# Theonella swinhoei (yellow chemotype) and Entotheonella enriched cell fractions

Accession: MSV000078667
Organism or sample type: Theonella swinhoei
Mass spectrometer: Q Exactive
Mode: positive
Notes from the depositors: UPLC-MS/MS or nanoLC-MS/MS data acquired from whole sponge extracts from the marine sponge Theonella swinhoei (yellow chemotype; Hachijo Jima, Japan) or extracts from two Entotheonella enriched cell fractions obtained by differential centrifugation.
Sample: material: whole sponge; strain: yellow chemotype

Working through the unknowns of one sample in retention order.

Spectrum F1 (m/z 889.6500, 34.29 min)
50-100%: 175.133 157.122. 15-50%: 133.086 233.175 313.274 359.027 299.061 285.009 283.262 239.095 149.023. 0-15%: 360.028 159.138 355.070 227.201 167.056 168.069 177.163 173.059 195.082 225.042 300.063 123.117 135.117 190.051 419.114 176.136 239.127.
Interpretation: Fragments with one fitting formula: 135.117 C10H15+, 123.117 C9H15+.

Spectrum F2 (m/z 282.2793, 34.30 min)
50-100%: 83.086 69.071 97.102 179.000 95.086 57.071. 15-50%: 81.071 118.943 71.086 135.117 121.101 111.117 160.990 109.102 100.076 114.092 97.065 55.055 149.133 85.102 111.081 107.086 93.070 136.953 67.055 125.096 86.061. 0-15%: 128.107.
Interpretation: Fragments with one fitting formula: 128.107 C7H14NO+, 125.096 C8H13O+, 114.092 C6H12NO+, 111.117 C8H15+, 111.081 C7H11O+, 109.102 C8H13+, 100.076 C5H10NO+, 97.102 C7H13+, 97.065 C6H9O+, 95.086 C7H11+, 86.061 C4H8NO+, 85.102 C6H13+, 83.086 C6H11+, 81.071 C6H9+, 71.086 C5H11+, 69.071 C5H9+, 67.055 C5H7+.

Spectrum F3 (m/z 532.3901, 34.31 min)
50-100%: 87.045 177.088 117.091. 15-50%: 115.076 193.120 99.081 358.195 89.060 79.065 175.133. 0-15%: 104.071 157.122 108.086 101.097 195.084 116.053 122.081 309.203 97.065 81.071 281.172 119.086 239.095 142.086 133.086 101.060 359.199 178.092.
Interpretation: Fragments with one fitting formula: 122.081 C4H12NO3+, 119.086 C9H11+, 117.091 C6H13O2+, 115.076 C6H11O2+, 104.071 C4H10NO2+, 101.097 C6H13O+, 101.060 C5H9O2+, 99.081 C6H11O+, 97.065 C6H9O+, 89.060 C4H9O2+, 87.045 C4H7O2+, 81.071 C6H9+. Possible markers: 89.060 (polyethylene glycol unit).

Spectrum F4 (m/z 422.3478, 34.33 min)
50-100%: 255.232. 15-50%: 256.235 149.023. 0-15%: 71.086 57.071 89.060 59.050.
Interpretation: Fragments with one fitting formula: 89.060 C4H9O2+, 71.086 C5H11+, 59.050 C3H7O+, 57.071 C4H9+.

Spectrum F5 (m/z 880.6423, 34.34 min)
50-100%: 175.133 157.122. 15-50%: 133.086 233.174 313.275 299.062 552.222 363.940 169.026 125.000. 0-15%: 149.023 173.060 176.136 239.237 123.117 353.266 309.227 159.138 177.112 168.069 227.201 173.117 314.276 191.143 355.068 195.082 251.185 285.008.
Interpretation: Fragments with one fitting formula: 169.026 C6H5N2O4+, 123.117 C9H15+.

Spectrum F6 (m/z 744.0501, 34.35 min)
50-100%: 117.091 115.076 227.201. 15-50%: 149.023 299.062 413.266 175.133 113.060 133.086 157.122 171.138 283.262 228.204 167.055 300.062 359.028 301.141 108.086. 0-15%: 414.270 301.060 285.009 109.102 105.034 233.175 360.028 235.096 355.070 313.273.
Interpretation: Fragments with one fitting formula: 117.091 C6H13O2+, 115.076 C6H11O2+, 113.060 C6H9O2+, 109.102 C8H13+.

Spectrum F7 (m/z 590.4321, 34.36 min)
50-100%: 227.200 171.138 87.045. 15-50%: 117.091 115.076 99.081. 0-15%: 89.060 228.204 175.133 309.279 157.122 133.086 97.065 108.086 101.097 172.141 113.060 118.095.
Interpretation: Fragments with one fitting formula: 117.091 C6H13O2+, 115.076 C6H11O2+, 101.097 C6H13O+, 99.081 C6H11O+, 97.065 C6H9O+, 89.060 C4H9O2+, 87.045 C4H7O2+.

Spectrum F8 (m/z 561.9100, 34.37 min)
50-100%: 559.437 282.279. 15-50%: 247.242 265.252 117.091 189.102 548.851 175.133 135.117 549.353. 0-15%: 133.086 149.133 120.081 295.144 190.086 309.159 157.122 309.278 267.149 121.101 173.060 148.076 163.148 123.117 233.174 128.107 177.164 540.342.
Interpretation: Fragments with one fitting formula: 135.117 C10H15+, 123.117 C9H15+, 121.101 C9H13+, 120.081 C8H10N+, 117.091 C6H13O2+.

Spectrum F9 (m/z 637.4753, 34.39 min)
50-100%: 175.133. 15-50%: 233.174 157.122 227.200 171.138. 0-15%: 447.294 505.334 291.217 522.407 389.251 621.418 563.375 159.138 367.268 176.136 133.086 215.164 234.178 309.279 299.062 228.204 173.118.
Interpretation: Fragments with one fitting formula: 173.118 C9H17O3+.

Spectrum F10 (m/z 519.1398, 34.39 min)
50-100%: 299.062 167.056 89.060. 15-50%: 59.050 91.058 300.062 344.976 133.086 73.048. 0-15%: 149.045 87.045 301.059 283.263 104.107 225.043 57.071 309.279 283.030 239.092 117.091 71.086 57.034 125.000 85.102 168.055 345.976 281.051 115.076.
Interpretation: Reads as siloxane background ion. Estimated probability 0.95.

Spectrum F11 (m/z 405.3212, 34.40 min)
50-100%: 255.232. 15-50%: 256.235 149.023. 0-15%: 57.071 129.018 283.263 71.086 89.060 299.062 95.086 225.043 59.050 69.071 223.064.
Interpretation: Fragments with one fitting formula: 95.086 C7H11+, 89.060 C4H9O2+, 71.086 C5H11+.

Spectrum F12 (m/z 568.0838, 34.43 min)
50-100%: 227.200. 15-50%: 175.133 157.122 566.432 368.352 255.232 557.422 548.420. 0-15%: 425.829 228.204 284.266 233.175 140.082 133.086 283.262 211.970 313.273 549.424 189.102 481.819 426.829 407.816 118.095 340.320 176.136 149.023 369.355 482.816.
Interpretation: Fragments with one fitting formula: 140.082 C6H10N3O+.

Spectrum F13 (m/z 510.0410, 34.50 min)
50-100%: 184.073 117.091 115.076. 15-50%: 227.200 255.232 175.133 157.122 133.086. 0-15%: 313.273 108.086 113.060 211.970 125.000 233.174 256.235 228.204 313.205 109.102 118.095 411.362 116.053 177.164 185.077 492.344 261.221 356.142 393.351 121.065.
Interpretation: Fragments with one fitting formula: 117.091 C6H13O2+, 115.076 C6H11O2+, 113.060 C6H9O2+, 109.102 C8H13+.

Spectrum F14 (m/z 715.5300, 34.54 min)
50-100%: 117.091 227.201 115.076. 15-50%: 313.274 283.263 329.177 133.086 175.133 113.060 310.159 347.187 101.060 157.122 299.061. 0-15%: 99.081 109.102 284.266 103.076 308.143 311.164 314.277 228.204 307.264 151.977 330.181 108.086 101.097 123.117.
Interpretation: Fragments with one fitting formula: 123.117 C9H15+, 117.091 C6H13O2+, 115.076 C6H11O2+, 113.060 C6H9O2+, 109.102 C8H13+, 103.076 C5H11O2+, 101.097 C6H13O+, 101.060 C5H9O2+, 99.081 C6H11O+.

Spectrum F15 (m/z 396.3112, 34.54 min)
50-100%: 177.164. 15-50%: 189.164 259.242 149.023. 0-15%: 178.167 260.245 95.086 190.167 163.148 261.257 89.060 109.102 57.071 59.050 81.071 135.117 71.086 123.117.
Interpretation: Fragments with one fitting formula: 109.102 C8H13+, 95.086 C7H11+, 89.060 C4H9O2+, 59.050 C3H7O+, 57.071 C4H9+.
